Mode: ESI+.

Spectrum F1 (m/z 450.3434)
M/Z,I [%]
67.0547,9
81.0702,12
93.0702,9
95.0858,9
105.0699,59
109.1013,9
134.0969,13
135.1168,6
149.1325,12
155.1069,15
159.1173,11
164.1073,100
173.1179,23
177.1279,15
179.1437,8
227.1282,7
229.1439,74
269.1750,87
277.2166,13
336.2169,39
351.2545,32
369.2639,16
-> Candidate ion formulas, none certain: C23H48NO7+ 0.51. If right, neutral C23H44O7, [M+NH4]+. Under C23H48NO7+: assigned ions: 369.2639 C21H37O5+, 351.2545 C21H35O4+, 229.1439 C12H21O4+, 227.1282 C12H19O4+, 179.1437 C12H19O+, 177.1279 C12H17O+, 173.1179 C9H17O3+, 164.1073 C10H14NO+, 159.1173 C12H15+, 155.1069 C9H15O2+, 149.1325 C11H17+, 135.1168 C10H15+, 109.1013 C8H13+, 105.0699 C8H9+, 95.0858 C7H11+, 93.0702 C7H9+, 81.0702 C6H9+, 67.0547 C5H7+. Elutes at 7.7 min.

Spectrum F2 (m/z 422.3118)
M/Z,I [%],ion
67.0547,22,C5H7+
81.0701,25,C6H9+
83.0857,11,C6H11+
93.0700,19,C7H9+
95.0857,11,C7H11+
99.0806,10,C6H11O+
107.0857,11,C8H11+
109.1013,25,C8H13+
133.1014,9,C10H13+
135.1169,10,C10H15+
149.1327,24,C11H17+
155.1069,14,C9H15O2+
159.1171,21,C12H15+
173.1176,22,C9H17O3+
177.1276,23,C12H17O+
179.1433,13,C12H19O+
195.1381,13,C12H19O2+
229.1438,93,C12H21O4+
269.1751,100,
277.2165,21,C18H29O2+
351.2535,28,C21H35O4+
369.2642,13,C21H37O5+
-> Composition C21H44NO7+; not identified further. Elutes at 7.7 min.

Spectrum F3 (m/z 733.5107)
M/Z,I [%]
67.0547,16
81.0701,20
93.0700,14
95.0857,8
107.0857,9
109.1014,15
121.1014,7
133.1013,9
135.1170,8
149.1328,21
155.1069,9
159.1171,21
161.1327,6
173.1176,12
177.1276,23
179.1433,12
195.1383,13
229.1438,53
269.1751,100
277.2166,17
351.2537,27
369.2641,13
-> Candidate ion formulas, none certain: C39H73O12+ 0.75. If right, neutral C39H72O12, [M+H]+. Under C39H73O12+: peaks explained: 369.2641 C21H37O5+, 351.2537 C21H35O4+, 277.2166 C18H29O2+, 269.1751 C15H25O4+, 229.1438 C12H21O4+, 195.1383 C12H19O2+, 179.1433 C12H19O+, 177.1276 C12H17O+, 173.1176 C9H17O3+, 161.1327 C12H17+, 159.1171 C12H15+, 155.1069 C9H15O2+, 149.1328 C11H17+, 135.1170 C10H15+, 133.1013 C10H13+, 109.1014 C8H13+, 107.0857 C8H11+, 95.0857 C7H11+, 93.0700 C7H9+, 81.0701 C6H9+, 67.0547 C5H7+. Elutes at 7.7 min.

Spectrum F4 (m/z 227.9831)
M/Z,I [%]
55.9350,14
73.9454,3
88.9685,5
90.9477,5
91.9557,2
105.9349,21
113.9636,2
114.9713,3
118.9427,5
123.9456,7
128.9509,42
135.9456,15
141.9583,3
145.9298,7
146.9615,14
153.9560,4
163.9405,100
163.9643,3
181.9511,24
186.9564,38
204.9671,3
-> Reads as inorganic or metal-containing ion. Elutes at 7.5 min.

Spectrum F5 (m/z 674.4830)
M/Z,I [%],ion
67.0546,10,C5H7+
81.0701,18,C6H9+
93.0700,11,C7H9+
95.0855,10,C7H11+
107.0857,16,C8H11+
109.1014,10,C8H13+
121.1014,9,
133.1014,15,C10H13+
135.1170,10,C10H15+
147.1170,8,C11H15+
149.0964,9,C10H13O+
149.1328,23,C11H17+
155.1068,17,C9H15O2+
159.1174,14,C12H15+
173.1177,25,C9H17O3+
177.1277,10,C12H17O+
189.1127,9,C9H17O4+
195.1382,85,C12H19O2+
213.1488,62,C12H21O3+
257.1899,9,C18H25O+
275.2011,100,C18H27O2+
293.2115,35,C18H29O3+
-> C36H68NO10+; most likely C36H64O10 as [M+NH4]+. No structure assigned. Elutes at 7.8 min.

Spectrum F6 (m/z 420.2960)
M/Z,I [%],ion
67.0547,18,C5H7+
69.0703,9,C5H9+
81.0702,30,C6H9+
93.0700,18,C7H9+
95.0856,13,C7H11+
107.0855,14,C8H11+
109.1014,16,C8H13+
119.0856,12,C9H11+
121.1014,11,
133.1014,15,C10H13+
145.1014,11,C11H13+
149.1329,19,C11H17+
159.1172,23,C12H15+
173.1183,11,C9H17O3+
177.1276,22,C12H17O+
179.1432,12,C12H19O+
195.1384,13,C12H19O2+
229.1435,62,C12H21O4+
269.1751,100,
275.2011,39,C18H27O2+
349.2388,34,C21H33O4+
367.2488,15,C21H35O5+
-> C21H42NO7+; most likely C21H38O7 as [M+NH4]+. No structure assigned. Elutes at 7.3 min.

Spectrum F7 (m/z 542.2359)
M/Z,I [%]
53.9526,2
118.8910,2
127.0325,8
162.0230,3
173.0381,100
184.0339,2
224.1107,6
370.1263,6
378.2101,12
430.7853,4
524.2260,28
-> Precursor loses H2O to 524.2260. Candidate ion formulas, none certain: C25H40N3O6S2+ 0.19. Elutes at 7.9 min.

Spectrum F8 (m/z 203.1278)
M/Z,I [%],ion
55.0548,19,C4H7+
67.0547,8,C5H7+
69.0339,7,C4H5O+
69.0703,4,C5H9+
79.0545,8,C6H7+
81.0700,7,C6H9+
83.0858,23,C6H11+
91.0544,3,
93.0700,9,C7H9+
97.1013,90,C7H13+
107.0856,35,C8H11+
111.0806,3,
125.0962,100,C8H13O+
135.0806,26,C9H11O+
147.0807,4,
147.1173,3,
153.0913,17,C9H13O2+
157.1226,6,C9H17O2+
171.1015,5,C9H15O3+
185.1180,5,C10H17O3+
189.1123,5,C9H17O4+
203.1277,32,precursor
-> Tentatively COC(=O)CCCCCCCC(=O)O (C10H18O4, [M+H]+). Elutes at 7.5 min.
Chance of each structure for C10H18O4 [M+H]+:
COC(=O)CCCCCCCC(=O)O 66%
Sebacic acid, O=C(O)CCCCCCCCC(=O)O 9%
something else 25%

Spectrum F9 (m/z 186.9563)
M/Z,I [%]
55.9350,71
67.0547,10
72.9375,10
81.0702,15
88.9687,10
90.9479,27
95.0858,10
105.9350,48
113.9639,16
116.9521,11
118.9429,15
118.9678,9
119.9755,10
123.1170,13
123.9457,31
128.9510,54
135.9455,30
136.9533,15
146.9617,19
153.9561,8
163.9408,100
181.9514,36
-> Reads as inorganic or metal-containing ion. Elutes at 7.2 min.

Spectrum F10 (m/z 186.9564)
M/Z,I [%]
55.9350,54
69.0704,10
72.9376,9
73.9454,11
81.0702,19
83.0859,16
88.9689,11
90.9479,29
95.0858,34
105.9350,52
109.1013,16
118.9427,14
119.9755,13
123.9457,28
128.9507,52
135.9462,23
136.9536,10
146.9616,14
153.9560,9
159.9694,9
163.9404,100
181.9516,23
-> Reads as inorganic or metal-containing ion. Elutes at 7.9 min.

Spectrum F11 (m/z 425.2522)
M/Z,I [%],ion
58.9443,1,
59.0497,16,C3H7O+
117.0909,6,C6H13O2+
136.0893,1,
185.1122,2,
232.1699,12,
403.2548,2,
425.2514,100,precursor
-> C21H38NaO7+; most likely C21H38O7 as [M+Na]+. No structure assigned. Another ion of the same compound would help confirm this. Elutes at 7.4 min.

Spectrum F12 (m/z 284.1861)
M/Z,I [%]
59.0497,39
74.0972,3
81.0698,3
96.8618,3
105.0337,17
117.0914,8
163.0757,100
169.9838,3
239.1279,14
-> Tentative composition C15H26NO4+. Some main peaks are unassigned, so the spectrum may be mixed. Elutes at 7.9 min.

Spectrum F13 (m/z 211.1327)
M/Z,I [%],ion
57.0704,11,C4H9+
81.0337,15,C5H5O+
81.0702,23,C6H9+
85.0649,13,C5H9O+
93.0701,8,C7H9+
95.0493,10,C6H7O+
95.0857,9,C7H11+
107.0855,8,C8H11+
109.0649,9,C7H9O+
119.0857,9,C9H11+
123.1169,24,C9H15+
125.0600,14,C7H9O2+
128.9509,100,
133.1013,14,C10H13+
135.1170,8,C10H15+
137.0599,38,C8H9O2+
141.0547,41,C7H9O3+
146.9614,33,
151.1118,9,C10H15O+
183.1377,12,C11H19O2+
193.1225,14,C12H17O2+
211.1304,9,
-> Tentative composition C12H19O3+. Another ion of the same compound would help confirm this. Elutes at 7.9 min.

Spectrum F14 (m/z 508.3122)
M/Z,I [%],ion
67.0547,20,C5H7+
79.0547,4,C6H7+
81.0703,5,C6H9+
83.0861,5,C6H11+
91.0544,5,C7H7+
93.0702,7,C7H9+
95.0856,8,C7H11+
97.1013,9,C7H13+
109.1014,44,C8H13+
119.0856,10,C9H11+
121.1014,8,
125.0963,15,C8H13O+
131.0858,10,C10H11+
133.1014,5,C10H13+
137.0960,6,C9H13O+
155.1068,82,C9H15O2+
171.1017,5,C9H15O3+
173.1176,100,C9H17O3+
189.1122,11,C9H17O4+
257.1915,6,
275.2010,19,C18H27O2+
293.2119,13,
-> Tentative composition C24H46NO10+. Elutes at 7.3 min.

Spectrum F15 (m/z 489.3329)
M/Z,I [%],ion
60.0449,4,C2H6NO+
72.0448,3,
132.0809,9,C9H10N+
139.1120,4,
144.0810,100,C10H10N+
155.1066,4,
156.0808,3,
156.1386,5,C9H18NO+
173.1187,3,
174.0919,3,
186.0916,11,C12H12NO+
203.1181,22,C12H15N2O+
375.2285,18,C21H31N2O4+
489.3329,16,precursor
-> C28H45N2O5+; most likely C28H44N2O5 as [M+H]+. No structure assigned. Elutes at 7.9 min.

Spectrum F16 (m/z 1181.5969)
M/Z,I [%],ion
57.0341,10,C3H5O+
69.0339,10,C4H5O+
69.0703,14,C5H9+
71.0495,36,C4H7O+
73.0288,15,C3H5O2+
83.0495,7,C5H7O+
85.0286,100,C4H5O2+
97.0286,27,C5H5O2+
109.0649,13,C7H9O+
111.0443,7,C6H7O2+
115.0393,14,C5H7O3+
115.0755,13,C6H11O2+
127.0392,17,C6H7O3+
129.0548,37,C6H9O3+
145.0497,12,C6H9O4+
147.0654,10,C6H11O4+
147.1171,7,C11H15+
161.1327,21,C12H17+
167.1070,7,C10H15O2+
255.2111,37,C19H27+
273.2216,43,C19H29O+
417.3356,6,C27H45O3+
-> [M+H]+ of C56H92O26; a weak lead is CC1CCC2(OC1)OC1CC3C4CCC5CC(OC6OC(CO)C(OC7OC(CO)C(O)C(OC8OCC(O)C(O)C8O)C7OC7OC(CO)C(O)C(O)C7O)C(O)C6OC6OC(C)C(O)C(O)C6O)CCC5(C)C4CCC3(C)C1C2C or something close to it. Elutes at 7.2 min.

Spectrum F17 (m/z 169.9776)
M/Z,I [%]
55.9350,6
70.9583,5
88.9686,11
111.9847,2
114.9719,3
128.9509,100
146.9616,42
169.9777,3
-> Reads as inorganic or metal-containing ion. Elutes at 7.2 min.

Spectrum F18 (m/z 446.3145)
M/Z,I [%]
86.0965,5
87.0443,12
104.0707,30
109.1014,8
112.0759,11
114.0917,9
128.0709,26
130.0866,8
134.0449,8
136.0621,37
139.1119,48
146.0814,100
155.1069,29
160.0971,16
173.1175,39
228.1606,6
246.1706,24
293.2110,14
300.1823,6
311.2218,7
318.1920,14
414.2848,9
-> By mass alone: 173.1175 C9H17O3+, 160.0971 C7H14NO3+, 155.1069 C9H15O2+, 146.0814 C6H12NO3+, 139.1119 C9H15O+, 136.0621 C5H6N5+, 130.0866 C6H12NO2+, 128.0709 C6H10NO2+, 114.0917 C6H12NO+, 112.0759 C6H10NO+, 109.1014 C8H13+, 104.0707 C4H10NO2+, 87.0443 C4H7O2+, 86.0965 C5H12N+. Often a marker: 136.0621 (protonated adenine); isomers are possible. Elutes at 7.4 min.

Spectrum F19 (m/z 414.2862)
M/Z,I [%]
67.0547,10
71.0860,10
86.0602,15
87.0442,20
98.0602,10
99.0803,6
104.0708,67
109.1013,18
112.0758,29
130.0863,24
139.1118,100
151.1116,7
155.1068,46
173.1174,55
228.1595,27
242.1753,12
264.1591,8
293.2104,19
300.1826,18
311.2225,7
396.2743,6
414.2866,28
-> Candidate ion formulas, none certain: C22H40NO6+ 0.84. If right, neutral C22H39NO6, [M+H]+. Under C22H40NO6+: fragments: 396.2743 C22H38NO5+, 311.2225 C18H31O4+, 242.1753 C13H24NO3+, 228.1595 C12H22NO3+, 173.1174 C9H17O3+, 155.1068 C9H15O2+, 151.1116 C10H15O+, 139.1118 C9H15O+, 130.0863 C6H12NO2+, 112.0758 C6H10NO+, 109.1013 C8H13+, 104.0708 C4H10NO2+, 99.0803 C6H11O+, 98.0602 C5H8NO+, 87.0442 C4H7O2+, 86.0602 C4H8NO+, 71.0860 C5H11+, 67.0547 C5H7+. Elutes at 7.4 min.

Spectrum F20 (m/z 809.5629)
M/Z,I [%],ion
67.0547,16,C5H7+
81.0701,16,C6H9+
83.0858,6,C6H11+
93.0700,11,C7H9+
95.0856,8,C7H11+
99.0806,7,C6H11O+
109.1013,17,C8H13+
133.1014,7,C10H13+
135.1170,8,C10H15+
149.1326,20,C11H17+
155.1067,11,C9H15O2+
159.1171,17,C12H15+
173.1176,16,C9H17O3+
177.1276,20,C12H17O+
179.1434,12,C12H19O+
195.1381,11,C12H19O2+
229.1438,91,C12H21O4+
251.1646,7,C15H23O3+
269.1751,100,C15H25O4+
277.2166,20,C18H29O2+
351.2534,40,C21H35O4+
369.2643,18,C21H37O5+
-> Tentative composition C42H81O14+. Another ion of the same compound would help confirm this. Elutes at 7.7 min.

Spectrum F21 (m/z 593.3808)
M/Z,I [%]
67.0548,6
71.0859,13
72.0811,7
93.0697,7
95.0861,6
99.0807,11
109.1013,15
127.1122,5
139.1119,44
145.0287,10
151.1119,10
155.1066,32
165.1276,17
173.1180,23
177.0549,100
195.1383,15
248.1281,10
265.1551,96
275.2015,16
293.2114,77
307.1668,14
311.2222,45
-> By mass alone: 173.1180 C9H17O3+, 165.1276 C11H17O+, 155.1066 C9H15O2+, 151.1119 C10H15O+, 139.1119 C9H15O+, 127.1122 C8H15O+, 109.1013 C8H13+, 99.0807 C6H11O+, 95.0861 C7H11+, 93.0697 C7H9+, 72.0811 C4H10N+, 71.0859 C5H11+, 67.0548 C5H7+. Candidate ion formulas, none certain: C32H53N2O8+ 0.34. Elutes at 7.3 min.

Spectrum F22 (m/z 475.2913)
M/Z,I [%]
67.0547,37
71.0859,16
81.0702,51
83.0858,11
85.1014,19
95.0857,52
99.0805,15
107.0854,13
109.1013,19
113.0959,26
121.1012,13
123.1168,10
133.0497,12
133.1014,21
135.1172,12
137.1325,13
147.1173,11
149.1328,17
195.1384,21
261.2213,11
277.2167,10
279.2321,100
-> Candidate ion formulas, none certain: C24H43O9+ 0.59. If right, neutral C24H42O9, [M+H]+. Under C24H43O9+: main product ions: 279.2321 C18H31O2+, 277.2167 C18H29O2+, 261.2213 C18H29O+, 195.1384 C12H19O2+, 149.1328 C11H17+, 147.1173 C11H15+, 137.1325 C10H17+, 135.1172 C10H15+, 133.1014 C10H13+, 133.0497 C5H9O4+, 123.1168 C9H15+, 113.0959 C7H13O+, 109.1013 C8H13+, 107.0854 C8H11+, 99.0805 C6H11O+, 95.0857 C7H11+, 85.1014 C6H13+, 83.0858 C6H11+, 81.0702 C6H9+, 71.0859 C5H11+, 67.0547 C5H7+. Elutes at 7.4 min.

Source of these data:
MS platform: Q Exactive
Extract: methanol-water 1:1
Material: Tomato
Method: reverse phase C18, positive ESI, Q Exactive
Data set: Burger ingredients common human diet
Keywords: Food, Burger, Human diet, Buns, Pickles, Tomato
